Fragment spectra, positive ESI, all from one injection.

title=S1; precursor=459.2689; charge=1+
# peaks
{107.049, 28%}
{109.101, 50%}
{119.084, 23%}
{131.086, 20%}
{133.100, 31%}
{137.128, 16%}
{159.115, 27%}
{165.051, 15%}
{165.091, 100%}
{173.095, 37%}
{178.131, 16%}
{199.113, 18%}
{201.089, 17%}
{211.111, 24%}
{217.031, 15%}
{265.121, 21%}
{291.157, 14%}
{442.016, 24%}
Fragments with one fitting formula: 131.086 C10H11+, 109.101 C8H13+. No confident formula. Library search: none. RT 511 s.

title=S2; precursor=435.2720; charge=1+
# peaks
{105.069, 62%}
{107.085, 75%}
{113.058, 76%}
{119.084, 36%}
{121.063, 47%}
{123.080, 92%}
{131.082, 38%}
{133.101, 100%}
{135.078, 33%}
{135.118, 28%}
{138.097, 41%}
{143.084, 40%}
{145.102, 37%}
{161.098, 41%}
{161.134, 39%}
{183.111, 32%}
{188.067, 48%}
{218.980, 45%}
Ion formula probably C25H39O6+. Estimated probability 0.57. RT 525 s.
Peak formulas, by exact mass: 145.102: C11H13+; 143.084: C11H11+; 123.080: C8H11O+; 121.063: C8H9O+; 119.084: C9H11+; 113.058: C6H9O2+; 107.085: C8H11+; 105.069: C8H9+

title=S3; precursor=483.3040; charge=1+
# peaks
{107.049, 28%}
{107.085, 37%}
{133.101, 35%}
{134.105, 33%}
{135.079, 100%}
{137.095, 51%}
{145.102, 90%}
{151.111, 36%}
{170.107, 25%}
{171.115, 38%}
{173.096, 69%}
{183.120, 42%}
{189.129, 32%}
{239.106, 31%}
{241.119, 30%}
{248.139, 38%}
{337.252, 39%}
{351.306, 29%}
Fragments with one fitting formula: 145.102 C11H13+, 107.085 C8H11+. No confident formula. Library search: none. RT 523 s.

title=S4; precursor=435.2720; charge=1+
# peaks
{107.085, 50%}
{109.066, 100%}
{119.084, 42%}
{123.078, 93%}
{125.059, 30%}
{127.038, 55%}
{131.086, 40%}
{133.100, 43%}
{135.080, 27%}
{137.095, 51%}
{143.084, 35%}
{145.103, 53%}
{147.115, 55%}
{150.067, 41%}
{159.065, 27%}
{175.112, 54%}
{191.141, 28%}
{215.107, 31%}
Ion formula probably C25H39O6+. This scan alone may not settle the call. Estimated probability 0.72. RT 537 s.
Peak formulas, by exact mass: 215.107: C14H15O2+; 191.141: C13H19O+; 175.112: C12H15O+; 159.065: C7H11O4+; 147.115: C11H15+; 143.084: C11H11+; 137.095: C9H13O+; 135.080: C9H11O+; 131.086: C10H11+; 127.038: C6H7O3+; 125.059: C7H9O2+; 119.084: C9H11+; 109.066: C7H9O+; 107.085: C8H11+

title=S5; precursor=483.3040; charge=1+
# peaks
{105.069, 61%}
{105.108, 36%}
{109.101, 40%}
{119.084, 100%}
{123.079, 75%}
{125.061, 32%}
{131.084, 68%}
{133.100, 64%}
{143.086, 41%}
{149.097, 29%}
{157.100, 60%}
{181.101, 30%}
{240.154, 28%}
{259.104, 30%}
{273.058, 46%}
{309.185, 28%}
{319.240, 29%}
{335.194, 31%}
Fragments with one fitting formula: 143.086 C11H11+, 109.101 C8H13+, 105.069 C8H9+. No confident formula. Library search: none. RT 559 s.

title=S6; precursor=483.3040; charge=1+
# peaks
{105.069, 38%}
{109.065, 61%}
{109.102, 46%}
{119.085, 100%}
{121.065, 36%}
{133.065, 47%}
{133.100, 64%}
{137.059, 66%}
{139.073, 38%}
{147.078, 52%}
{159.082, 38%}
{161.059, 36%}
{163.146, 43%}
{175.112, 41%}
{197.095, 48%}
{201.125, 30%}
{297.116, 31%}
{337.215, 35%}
Fragments with one fitting formula: 119.085 C9H11+, 109.102 C8H13+, 105.069 C8H9+. No confident formula. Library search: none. RT 559 s.

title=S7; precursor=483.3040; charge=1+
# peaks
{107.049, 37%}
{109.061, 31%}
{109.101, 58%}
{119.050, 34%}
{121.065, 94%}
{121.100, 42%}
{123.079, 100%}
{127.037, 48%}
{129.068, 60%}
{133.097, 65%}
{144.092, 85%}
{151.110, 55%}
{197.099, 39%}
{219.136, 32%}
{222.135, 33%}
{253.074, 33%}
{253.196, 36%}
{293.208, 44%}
Fragments with one fitting formula: 109.101 C8H13+. No confident formula. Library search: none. RT 545 s.

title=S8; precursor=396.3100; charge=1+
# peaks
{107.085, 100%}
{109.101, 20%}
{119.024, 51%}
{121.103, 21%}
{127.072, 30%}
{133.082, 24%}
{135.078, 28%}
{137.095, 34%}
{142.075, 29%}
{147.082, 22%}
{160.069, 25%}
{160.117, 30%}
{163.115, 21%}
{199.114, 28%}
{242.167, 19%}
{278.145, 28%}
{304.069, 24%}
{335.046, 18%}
Ion formula C23H42NO4+; adduct and structure open. Much of the strong signal is not assigned to this ion. RT 522 s.

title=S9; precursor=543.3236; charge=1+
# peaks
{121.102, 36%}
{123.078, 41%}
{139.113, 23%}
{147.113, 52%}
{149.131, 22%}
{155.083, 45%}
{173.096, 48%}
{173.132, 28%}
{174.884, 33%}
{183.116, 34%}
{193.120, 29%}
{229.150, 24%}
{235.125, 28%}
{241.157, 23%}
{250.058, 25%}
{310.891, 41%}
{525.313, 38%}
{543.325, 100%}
Neutral losses: H2O to 525.313. Fragments with one fitting formula: 173.132 C13H17+. No confident formula. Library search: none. RT 554 s.

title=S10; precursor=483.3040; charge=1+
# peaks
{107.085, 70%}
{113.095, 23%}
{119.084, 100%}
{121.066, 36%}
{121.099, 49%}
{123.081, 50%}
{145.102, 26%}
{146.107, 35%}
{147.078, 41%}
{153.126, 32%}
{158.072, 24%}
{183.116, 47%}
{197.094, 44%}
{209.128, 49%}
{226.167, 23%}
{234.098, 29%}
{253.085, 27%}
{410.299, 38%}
Fragments with one fitting formula: 145.102 C11H13+, 121.066 C8H9O+. No confident formula. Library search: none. RT 533 s.

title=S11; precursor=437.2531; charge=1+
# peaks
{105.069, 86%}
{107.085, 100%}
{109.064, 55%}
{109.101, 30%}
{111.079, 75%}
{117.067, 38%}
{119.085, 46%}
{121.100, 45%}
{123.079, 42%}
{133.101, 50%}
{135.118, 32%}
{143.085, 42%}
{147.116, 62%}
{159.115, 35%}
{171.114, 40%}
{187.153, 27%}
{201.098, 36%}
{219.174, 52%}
Ion formula probably C24H37O7+. Estimated probability 0.70. RT 548 s.
Peak formulas, by exact mass: 219.174: C15H23O+; 159.115: C12H15+; 147.116: C11H15+; 143.085: C11H11+; 119.085: C9H11+; 111.079: C7H11O+; 109.101: C8H13+; 109.064: C7H9O+; 107.085: C8H11+; 105.069: C8H9+

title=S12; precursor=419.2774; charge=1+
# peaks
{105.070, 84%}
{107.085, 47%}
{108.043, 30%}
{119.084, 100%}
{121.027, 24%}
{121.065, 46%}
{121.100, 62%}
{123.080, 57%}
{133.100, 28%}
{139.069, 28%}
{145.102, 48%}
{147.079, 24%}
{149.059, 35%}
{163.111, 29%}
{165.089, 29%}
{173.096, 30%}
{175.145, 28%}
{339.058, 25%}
Ion formula probably C25H39O5+. Estimated probability 0.57. RT 521 s.
Peak formulas, by exact mass: 173.096: C12H13O+; 165.089: C10H13O2+; 163.111: C11H15O+; 149.059: C9H9O2+; 147.079: C10H11O+; 145.102: C11H13+; 123.080: C8H11O+; 121.065: C8H9O+; 121.027: C7H5O2+; 119.084: C9H11+; 107.085: C8H11+; 105.070: C8H9+

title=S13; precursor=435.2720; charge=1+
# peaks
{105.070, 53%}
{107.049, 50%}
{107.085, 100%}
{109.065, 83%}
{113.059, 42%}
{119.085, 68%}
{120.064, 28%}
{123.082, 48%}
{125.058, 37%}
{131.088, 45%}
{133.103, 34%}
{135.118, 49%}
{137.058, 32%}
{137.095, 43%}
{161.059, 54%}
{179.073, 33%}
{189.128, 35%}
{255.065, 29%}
Ion formula probably C25H39O6+. This scan alone may not settle the call. Estimated probability 0.69. RT 528 s.
Peak formulas, by exact mass: 189.128: C13H17O+; 161.059: C10H9O2+; 137.095: C9H13O+; 137.058: C8H9O2+; 119.085: C9H11+; 113.059: C6H9O2+; 109.065: C7H9O+; 107.085: C8H11+; 107.049: C7H7O+; 105.070: C8H9+

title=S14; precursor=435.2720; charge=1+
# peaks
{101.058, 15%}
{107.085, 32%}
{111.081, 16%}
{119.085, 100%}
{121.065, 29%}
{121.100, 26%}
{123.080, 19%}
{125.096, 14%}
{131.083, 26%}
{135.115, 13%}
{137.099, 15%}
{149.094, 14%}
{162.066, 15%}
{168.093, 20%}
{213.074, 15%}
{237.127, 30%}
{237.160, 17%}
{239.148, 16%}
Ion formula probably C25H39O6+. This scan alone may not settle the call. Estimated probability 0.72. RT 533 s.
Peak formulas, by exact mass: 239.148: C10H23O6+; 237.127: C17H17O+; 213.074: C10H13O5+; 125.096: C8H13O+; 123.080: C8H11O+; 121.065: C8H9O+; 119.085: C9H11+; 111.081: C7H11O+; 107.085: C8H11+; 101.058: C5H9O2+

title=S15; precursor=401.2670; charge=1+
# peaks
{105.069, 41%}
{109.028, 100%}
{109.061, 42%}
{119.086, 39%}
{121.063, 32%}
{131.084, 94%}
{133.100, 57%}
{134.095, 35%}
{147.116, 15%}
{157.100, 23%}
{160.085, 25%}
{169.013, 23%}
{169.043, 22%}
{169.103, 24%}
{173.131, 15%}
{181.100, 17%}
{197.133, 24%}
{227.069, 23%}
Ion formula probably C25H37O4+. Estimated probability 0.66. RT 558 s.
Possible structures for C25H36O4 [M+H]+ (probability): Ophiobolin A, CC(C)=CC1CC(C)C2(CCC3(C)CC4C(C(=O)CC4(C)O)C(C=O)=CCC32)O1 23%; other 77%
Peak formulas, by exact mass: 197.133: C15H17+; 181.100: C14H13+; 173.131: C13H17+; 157.100: C12H13+; 147.116: C11H15+; 131.084: C10H11+; 121.063: C8H9O+; 119.086: C9H11+; 109.028: C6H5O2+; 105.069: C8H9+

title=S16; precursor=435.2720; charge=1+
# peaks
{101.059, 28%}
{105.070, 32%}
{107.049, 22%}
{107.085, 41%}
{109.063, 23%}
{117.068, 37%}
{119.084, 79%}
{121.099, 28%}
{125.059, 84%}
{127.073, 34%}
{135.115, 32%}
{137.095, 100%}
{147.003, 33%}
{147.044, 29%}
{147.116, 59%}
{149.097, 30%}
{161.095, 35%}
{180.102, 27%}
Ion formula probably C25H39O6+. Estimated probability 0.74. RT 536 s.
Peak formulas, by exact mass: 161.095: C11H13O+; 147.116: C11H15+; 147.044: C9H7O2+; 137.095: C9H13O+; 135.115: C10H15+; 125.059: C7H9O2+; 119.084: C9H11+; 107.085: C8H11+; 107.049: C7H7O+; 105.070: C8H9+; 101.059: C5H9O2+

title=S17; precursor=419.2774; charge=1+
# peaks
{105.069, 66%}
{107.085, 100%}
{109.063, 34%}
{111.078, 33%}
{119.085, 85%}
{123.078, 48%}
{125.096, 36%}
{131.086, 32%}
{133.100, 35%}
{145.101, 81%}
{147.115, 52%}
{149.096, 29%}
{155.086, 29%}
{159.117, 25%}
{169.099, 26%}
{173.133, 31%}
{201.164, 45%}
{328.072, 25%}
Ion formula probably C25H39O5+. Estimated probability 0.85. RT 521 s.
Peak formulas, by exact mass: 201.164: C15H21+; 173.133: C13H17+; 159.117: C12H15+; 155.086: C12H11+; 149.096: C10H13O+; 147.115: C11H15+; 145.101: C11H13+; 131.086: C10H11+; 125.096: C8H13O+; 119.085: C9H11+; 107.085: C8H11+; 105.069: C8H9+

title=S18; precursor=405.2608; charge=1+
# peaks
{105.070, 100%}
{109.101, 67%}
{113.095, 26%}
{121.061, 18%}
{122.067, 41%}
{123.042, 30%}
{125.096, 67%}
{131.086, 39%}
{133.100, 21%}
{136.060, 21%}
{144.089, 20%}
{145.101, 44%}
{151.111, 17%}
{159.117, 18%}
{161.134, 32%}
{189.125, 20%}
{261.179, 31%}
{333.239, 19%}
Fragments with one fitting formula: 159.117 C12H15+, 145.101 C11H13+, 131.086 C10H11+, 109.101 C8H13+, 105.070 C8H9+. Tentative formulas, best first: C19H37N2O7+ (87% of fragment height). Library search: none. RT 516 s.

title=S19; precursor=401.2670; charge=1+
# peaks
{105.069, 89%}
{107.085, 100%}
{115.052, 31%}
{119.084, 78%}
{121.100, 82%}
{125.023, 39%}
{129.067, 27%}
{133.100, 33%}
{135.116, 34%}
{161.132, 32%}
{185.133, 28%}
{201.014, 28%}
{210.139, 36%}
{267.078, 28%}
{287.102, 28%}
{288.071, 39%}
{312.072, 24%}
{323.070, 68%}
Ion formula probably C23H38NaO4+. This ion alone may not settle the call. Estimated probability 0.80. RT 539 s.
Peak formulas, by exact mass: 185.133: C14H17+; 161.132: C12H17+; 135.116: C10H15+; 125.023: C6H5O3+; 119.084: C9H11+; 107.085: C8H11+; 105.069: C8H9+

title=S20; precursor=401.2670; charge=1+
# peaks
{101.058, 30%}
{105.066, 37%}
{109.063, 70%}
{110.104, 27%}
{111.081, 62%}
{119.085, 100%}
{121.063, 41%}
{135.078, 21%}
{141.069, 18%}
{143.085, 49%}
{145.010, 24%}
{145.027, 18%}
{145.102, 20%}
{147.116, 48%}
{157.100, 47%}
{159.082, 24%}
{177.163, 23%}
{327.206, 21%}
Ion formula probably C25H37O4+. Estimated probability 0.85. RT 555 s.
Possible structures for C25H36O4 [M+H]+ (probability): Ophiobolin A, CC(C)=CC1CC(C)C2(CCC3(C)CC4C(C(=O)CC4(C)O)C(C=O)=CCC32)O1 23%; other 77%
Peak formulas, by exact mass: 177.163: C13H21+; 157.100: C12H13+; 147.116: C11H15+; 145.102: C11H13+; 145.027: C9H5O2+; 143.085: C11H11+; 141.069: C11H9+; 121.063: C8H9O+; 119.085: C9H11+; 111.081: C7H11O+; 109.063: C7H9O+; 101.058: C5H9O2+

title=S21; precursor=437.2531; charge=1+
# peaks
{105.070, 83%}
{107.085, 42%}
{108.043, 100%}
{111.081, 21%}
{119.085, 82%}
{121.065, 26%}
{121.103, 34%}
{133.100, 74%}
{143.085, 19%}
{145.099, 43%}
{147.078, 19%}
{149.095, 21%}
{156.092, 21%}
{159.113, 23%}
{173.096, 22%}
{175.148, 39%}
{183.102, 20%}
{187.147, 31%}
Ion formula probably C24H37O7+. This scan alone may not settle the call. Estimated probability 0.69. RT 549 s.
Peak formulas, by exact mass: 187.147: C14H19+; 183.102: C10H15O3+; 175.148: C13H19+; 173.096: C12H13O+; 149.095: C10H13O+; 145.099: C11H13+; 143.085: C11H11+; 121.065: C8H9O+; 119.085: C9H11+; 111.081: C7H11O+; 107.085: C8H11+; 105.070: C8H9+

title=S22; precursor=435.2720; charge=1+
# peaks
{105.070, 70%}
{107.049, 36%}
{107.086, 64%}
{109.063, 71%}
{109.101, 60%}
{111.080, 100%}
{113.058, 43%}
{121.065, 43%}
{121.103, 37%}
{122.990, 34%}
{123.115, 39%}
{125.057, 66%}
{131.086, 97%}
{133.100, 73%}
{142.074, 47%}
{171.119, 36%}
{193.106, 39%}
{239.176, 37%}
Ion formula probably C25H39O6+. This scan alone may not settle the call. Estimated probability 0.72. RT 530 s.
Peak formulas, by exact mass: 193.106: C8H17O5+; 131.086: C10H11+; 121.065: C8H9O+; 113.058: C6H9O2+; 111.080: C7H11O+; 109.101: C8H13+; 109.063: C7H9O+; 107.086: C8H11+; 107.049: C7H7O+; 105.070: C8H9+

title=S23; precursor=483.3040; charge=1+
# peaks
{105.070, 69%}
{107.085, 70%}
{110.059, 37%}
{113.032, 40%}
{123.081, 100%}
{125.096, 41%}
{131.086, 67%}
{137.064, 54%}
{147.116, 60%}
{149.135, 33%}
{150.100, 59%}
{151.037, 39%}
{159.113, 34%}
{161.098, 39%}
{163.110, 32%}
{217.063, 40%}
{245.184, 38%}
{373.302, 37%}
Fragments with one fitting formula: 131.086 C10H11+, 123.081 C8H11O+, 107.085 C8H11+, 105.070 C8H9+. No confident formula. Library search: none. RT 512 s.

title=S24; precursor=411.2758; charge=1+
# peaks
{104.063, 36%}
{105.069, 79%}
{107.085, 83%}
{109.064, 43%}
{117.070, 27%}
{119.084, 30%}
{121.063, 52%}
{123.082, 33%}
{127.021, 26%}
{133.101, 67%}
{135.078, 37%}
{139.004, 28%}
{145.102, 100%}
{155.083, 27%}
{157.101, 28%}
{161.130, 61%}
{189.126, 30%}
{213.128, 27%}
Fragments with one fitting formula: 157.101 C12H13+, 117.070 C9H9+, 105.069 C8H9+. No confident formula. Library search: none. RT 549 s.

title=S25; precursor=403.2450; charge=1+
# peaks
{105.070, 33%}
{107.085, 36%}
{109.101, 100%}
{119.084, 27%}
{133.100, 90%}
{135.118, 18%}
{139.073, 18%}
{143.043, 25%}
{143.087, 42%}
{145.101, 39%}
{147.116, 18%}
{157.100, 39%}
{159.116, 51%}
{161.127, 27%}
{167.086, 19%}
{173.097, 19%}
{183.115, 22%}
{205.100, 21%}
Ion formula probably C24H35O5+. Estimated probability 0.66. RT 514 s.
Possible structures for C24H34O5 [M+H]+ (probability): Gamabufotalin, CC12CCC(O)CC1CCC1C2C(O)CC2(C)C(c3ccc(=O)oc3)CCC12O 24%; other 76%
Peak formulas, by exact mass: 205.100: C16H13+; 183.115: C14H15+; 173.097: C12H13O+; 167.086: C13H11+; 159.116: C12H15+; 157.100: C12H13+; 147.116: C11H15+; 145.101: C11H13+; 119.084: C9H11+; 109.101: C8H13+; 107.085: C8H11+; 105.070: C8H9+

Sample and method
Source: Oldenlandia diffusa
Acquired on: 6545 Q-TOF LC/MS
Preparation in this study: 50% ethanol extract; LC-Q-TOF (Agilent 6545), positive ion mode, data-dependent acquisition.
Extract: 50% ethanol
Material: herbal medicine (traditional Chinese medicine) extract
Project: TCM BHSSC 50% EtOH extract Positive ion data
